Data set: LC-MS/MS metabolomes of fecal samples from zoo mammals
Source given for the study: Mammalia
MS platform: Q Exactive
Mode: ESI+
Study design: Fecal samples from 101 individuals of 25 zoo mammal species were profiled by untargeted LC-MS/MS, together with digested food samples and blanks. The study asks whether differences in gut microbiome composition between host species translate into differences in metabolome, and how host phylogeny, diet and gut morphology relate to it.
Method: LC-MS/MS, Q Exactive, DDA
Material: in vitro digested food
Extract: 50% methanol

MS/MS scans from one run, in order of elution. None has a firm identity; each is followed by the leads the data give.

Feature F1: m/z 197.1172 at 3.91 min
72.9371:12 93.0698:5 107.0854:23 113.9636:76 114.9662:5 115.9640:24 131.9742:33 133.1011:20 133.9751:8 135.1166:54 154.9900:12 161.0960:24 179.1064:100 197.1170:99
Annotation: Tentatively Loliolide, CC1(C)CC(O)CC2(C)OC(=O)C=C12 (C11H16O3, [M+H]+). (p = 0.69).
Structure candidates for C11H16O3 [M+H]+, most likely first: Loliolide, CC1(C)CC(O)CC2(C)OC(=O)C=C12, p=0.69; 8-hydroxy-5,5-dimethyl-4-oxatricyclo[5.2.1.02,6]decan-3-one, CC1(C)OC(=O)C2C3CC(O)C(C3)C21, p=0.04; something else, p=0.27
Assigned peaks: 197.1170 precursor; 179.1064 C11H15O2+; 161.0960 C11H13O+; 135.1166 C10H15+; 133.1011 C10H13+; 107.0854 C8H11+; 93.0698 C7H9+

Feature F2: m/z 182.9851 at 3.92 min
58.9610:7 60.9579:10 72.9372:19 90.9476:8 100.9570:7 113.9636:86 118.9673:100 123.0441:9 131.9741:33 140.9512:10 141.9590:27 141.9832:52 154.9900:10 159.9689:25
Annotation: Reads as inorganic or metal-containing ion. (p = 0.80)

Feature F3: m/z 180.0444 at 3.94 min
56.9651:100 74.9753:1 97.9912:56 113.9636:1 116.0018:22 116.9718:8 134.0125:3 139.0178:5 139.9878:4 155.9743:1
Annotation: Likely calcium adduct ion: CaC6H10N3O+. (p = 0.94)

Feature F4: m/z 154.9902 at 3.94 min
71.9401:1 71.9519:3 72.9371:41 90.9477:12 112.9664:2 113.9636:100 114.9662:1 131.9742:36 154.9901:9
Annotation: Reads as inorganic or metal-containing ion. (p = 0.80)

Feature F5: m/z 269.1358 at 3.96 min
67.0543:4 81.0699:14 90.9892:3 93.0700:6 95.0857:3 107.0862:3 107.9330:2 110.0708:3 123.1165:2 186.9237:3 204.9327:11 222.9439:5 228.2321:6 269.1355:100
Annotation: Small ions: 123.1165 C9H15+, 110.0708 C5H8N3+, 95.0857 C7H11+, 93.0700 C7H9+, 81.0699 C6H9+, 67.0543 C5H7+. Often a marker: 110.0708 (histidine immonium); isomers are possible. No confident formula. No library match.

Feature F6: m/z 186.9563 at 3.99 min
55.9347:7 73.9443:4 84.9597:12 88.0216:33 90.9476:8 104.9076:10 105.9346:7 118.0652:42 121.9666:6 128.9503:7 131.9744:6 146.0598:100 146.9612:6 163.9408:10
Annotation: Likely iron adduct ion: FeC4H5NO4+. (p = 0.97)

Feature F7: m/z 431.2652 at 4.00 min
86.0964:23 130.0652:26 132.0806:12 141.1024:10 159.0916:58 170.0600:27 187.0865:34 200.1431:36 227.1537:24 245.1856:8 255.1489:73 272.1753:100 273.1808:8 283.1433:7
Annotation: Tentatively CCC(C)C(NC(=O)C(N)Cc1c[nH]c2ccccc12)C(=O)NC(CC(C)C)C(=O)O or a related isomer (C23H34N4O4, [M+H]+). (p = 0.53).
Structure candidates for C23H34N4O4 [M+H]+, most likely first: CCC(C)C(NC(=O)C(N)Cc1c[nH]c2ccccc12)C(=O)NC(CC(C)C)C(=O)O, p=0.13; CCC(C)C(NC(=O)C(CC(C)C)NC(=O)C(N)Cc1c[nH]c2ccccc12)C(=O)O, p=0.11; CCC(C)C(NC(=O)C(NC(=O)C(N)Cc1c[nH]c2ccccc12)C(C)CC)C(=O)O, p=0.09; CC(C)CC(NC(=O)C(CC(C)C)NC(=O)C(N)Cc1c[nH]c2ccccc12)C(=O)O, p=0.09; something else, p=0.58
Assigned peaks: 283.1433 C17H19N2O2+; 272.1753 C16H22N3O+; 255.1489 C16H19N2O+; 245.1856 C12H25N2O3+; 227.1537 C15H19N2+; 200.1431 C14H18N+; 187.0865 C11H11N2O+; 170.0600 C11H8NO+; 159.0916 C10H11N2+; 141.1024 C7H13N2O+; 132.0806 C9H10N+; 130.0652 C9H8N+; 86.0964 C5H12N+

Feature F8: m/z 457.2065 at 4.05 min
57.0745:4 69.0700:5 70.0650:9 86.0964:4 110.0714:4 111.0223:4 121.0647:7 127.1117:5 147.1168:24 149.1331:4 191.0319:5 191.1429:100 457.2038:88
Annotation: Small ions: 147.1168 C11H15+, 121.0647 C8H9O+, 70.0650 C4H8N+, 69.0700 C5H9+. No confident formula. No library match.

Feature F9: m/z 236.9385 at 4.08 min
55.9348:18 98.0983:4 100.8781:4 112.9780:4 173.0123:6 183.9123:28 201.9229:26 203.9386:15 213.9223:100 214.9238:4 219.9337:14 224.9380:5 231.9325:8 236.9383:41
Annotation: Reads as inorganic or metal-containing ion. (p = 0.80)

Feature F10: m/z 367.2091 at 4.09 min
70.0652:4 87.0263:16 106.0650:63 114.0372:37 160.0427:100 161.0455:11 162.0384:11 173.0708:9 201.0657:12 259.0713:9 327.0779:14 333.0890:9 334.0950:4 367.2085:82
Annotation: Tentative composition C18H32NaO6+. This scan alone may not settle the call. Much of the strong signal is not assigned to this ion.

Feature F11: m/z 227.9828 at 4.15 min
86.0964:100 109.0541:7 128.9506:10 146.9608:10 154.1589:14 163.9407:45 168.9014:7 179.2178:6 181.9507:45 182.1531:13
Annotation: Reads as inorganic or metal-containing ion. This scan alone may not settle the call. (p = 0.78)

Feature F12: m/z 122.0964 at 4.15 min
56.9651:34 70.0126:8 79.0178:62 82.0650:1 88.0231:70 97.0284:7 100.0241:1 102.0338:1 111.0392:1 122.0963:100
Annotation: Tentative composition C8H12N+. The call may need more than this one scan. Much of the strong signal is not assigned to this ion.

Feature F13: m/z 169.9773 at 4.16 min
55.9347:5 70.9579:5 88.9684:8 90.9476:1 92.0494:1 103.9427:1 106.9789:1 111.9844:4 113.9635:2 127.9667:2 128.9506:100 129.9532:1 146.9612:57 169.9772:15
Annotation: Reads as inorganic or metal-containing ion. (p = 0.80)

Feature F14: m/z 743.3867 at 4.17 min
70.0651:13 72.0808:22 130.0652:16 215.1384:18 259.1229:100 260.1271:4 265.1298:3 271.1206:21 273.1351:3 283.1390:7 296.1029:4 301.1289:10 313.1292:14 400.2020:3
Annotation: Small ions: 130.0652 C9H8N+, 72.0808 C4H10N+, 70.0651 C4H8N+. Often a marker: 130.0652 (indole methylene); isomers are possible. No confident formula. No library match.

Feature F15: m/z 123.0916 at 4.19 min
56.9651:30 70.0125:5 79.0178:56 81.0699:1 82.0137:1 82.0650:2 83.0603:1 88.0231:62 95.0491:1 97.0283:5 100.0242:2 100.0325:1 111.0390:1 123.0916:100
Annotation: Tentative composition C7H11N2+. The call may need more than this one scan.

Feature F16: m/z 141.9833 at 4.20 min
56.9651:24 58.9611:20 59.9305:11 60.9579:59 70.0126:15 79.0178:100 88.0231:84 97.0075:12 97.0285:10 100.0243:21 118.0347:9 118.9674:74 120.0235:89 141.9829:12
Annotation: Small ions: 79.0178 C5H3O+. No confident formula. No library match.

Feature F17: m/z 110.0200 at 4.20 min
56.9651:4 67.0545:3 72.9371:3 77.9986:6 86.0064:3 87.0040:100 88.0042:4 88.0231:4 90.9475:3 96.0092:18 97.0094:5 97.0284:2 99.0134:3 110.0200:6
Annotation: Likely magnesium adduct ion: MgC2H4N3O+. This scan alone may not settle the call. (p = 0.90)

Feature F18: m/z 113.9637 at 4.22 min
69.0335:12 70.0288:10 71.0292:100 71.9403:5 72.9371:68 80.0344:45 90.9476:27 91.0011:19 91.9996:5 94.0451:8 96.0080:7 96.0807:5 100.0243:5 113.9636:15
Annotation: No confident formula. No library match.

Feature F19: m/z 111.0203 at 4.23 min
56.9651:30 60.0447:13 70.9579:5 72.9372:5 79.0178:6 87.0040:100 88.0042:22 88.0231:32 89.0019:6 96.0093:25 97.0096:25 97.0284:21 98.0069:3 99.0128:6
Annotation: No confident formula. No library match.

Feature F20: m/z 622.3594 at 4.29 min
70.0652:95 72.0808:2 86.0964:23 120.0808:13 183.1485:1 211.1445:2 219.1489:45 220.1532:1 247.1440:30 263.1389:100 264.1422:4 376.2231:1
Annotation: Tentative composition C34H48N5O6+. (p = 0.65).
Assigned peaks: 263.1389 C14H19N2O3+; 247.1440 C14H19N2O2+; 219.1489 C13H19N2O+; 120.0808 C8H10N+; 86.0964 C5H12N+; 70.0652 C4H8N+

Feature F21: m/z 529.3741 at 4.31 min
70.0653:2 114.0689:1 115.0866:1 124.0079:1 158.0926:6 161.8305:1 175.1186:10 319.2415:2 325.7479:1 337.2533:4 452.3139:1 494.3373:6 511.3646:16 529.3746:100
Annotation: [M+H-2H2O]+ of C30H52N4O6; probably Arg-CA, CC(CCC(=O)NC(CCCNC(=N)N)C(=O)O)C1CCC2C3C(O)CC4CC(O)CCC4(C)C3CC(O)C12C or a near isomer. Likely class: Steroids and steroid derivatives. (p = 0.90).
Structure candidates for C30H52N4O6 [M+H-2H2O]+, most likely first: Arg-CA, CC(CCC(=O)NC(CCCNC(=N)N)C(=O)O)C1CCC2C3C(O)CC4CC(O)CCC4(C)C3CC(O)C12C, p=0.48; something else, p=0.52
Assigned peaks: 529.3746 precursor; 511.3646 C30H47N4O3+; 494.3373 C30H44N3O3+; 337.2533 C24H33O+; 319.2415 C24H31+; 175.1186 C6H15N4O2+; 158.0926 C6H12N3O2+; 115.0866 C5H11N2O+; 70.0653 C4H8N+

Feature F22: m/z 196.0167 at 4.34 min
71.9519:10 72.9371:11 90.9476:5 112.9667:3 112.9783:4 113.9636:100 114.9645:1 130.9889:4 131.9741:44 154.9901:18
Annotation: Reads as inorganic or metal-containing ion. (p = 0.80)

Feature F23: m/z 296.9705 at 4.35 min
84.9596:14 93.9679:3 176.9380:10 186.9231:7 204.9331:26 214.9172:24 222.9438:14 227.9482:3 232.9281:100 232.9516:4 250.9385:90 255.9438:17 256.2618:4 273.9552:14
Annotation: Reads as inorganic or metal-containing ion. (p = 0.80)

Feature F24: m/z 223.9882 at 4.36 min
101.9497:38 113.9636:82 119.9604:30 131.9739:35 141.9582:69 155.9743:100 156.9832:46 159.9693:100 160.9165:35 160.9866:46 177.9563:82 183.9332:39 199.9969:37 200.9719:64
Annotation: Reads as inorganic or metal-containing ion. (p = 0.80)

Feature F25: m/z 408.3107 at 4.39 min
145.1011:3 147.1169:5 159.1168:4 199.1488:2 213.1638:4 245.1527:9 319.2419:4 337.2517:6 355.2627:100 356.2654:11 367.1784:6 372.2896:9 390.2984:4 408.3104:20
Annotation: Tentatively 7alpha-hydroxy-3-oxo-5beta-cholan-24-oate, CC(CCC(=O)O)C1CCC2C3C(O)CC4CC(=O)CCC4(C)C3CCC12C or a related isomer (C24H38O4, [M+NH4]+). Likely class: Steroids and steroid derivatives. (p = 0.66).
Structure candidates for C24H38O4 [M+NH4]+, most likely first: Apocholic acid, CC(CCC(=O)O)C1CCC2=C3CCC4CC(O)CCC4(C)C3CC(O)C21C, p=0.30; 7alpha-hydroxy-3-oxo-5beta-cholan-24-oate, CC(CCC(=O)O)C1CCC2C3C(O)CC4CC(=O)CCC4(C)C3CCC12C, p=0.12; something else, p=0.58
Assigned peaks: 408.3104 precursor; 372.2896 C24H38NO2+; 355.2627 C24H35O2+; 337.2517 C24H33O+; 213.1638 C16H21+; 147.1169 C11H15+

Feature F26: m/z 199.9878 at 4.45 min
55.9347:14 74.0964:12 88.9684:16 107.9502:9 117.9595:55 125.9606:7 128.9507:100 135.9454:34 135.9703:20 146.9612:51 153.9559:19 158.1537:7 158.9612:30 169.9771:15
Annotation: Reads as inorganic or metal-containing ion. (p = 0.80)

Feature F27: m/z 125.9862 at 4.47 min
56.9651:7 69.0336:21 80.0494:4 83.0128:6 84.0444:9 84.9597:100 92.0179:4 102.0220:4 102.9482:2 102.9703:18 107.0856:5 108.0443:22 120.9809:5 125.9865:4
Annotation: Likely calcium adduct ion: CaC3H4NO2+. (p = 0.65)

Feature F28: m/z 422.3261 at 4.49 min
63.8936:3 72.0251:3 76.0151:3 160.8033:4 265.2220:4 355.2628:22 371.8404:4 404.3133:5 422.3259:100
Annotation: Tentative composition C25H44NO4+. (p = 0.80).
Assigned peaks: 422.3259 precursor; 355.2628 C24H35O2+

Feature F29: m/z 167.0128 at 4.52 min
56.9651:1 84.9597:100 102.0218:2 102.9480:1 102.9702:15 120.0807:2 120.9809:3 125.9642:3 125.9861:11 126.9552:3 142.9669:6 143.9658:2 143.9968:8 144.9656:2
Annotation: Reads as inorganic or metal-containing ion. (p = 0.80)
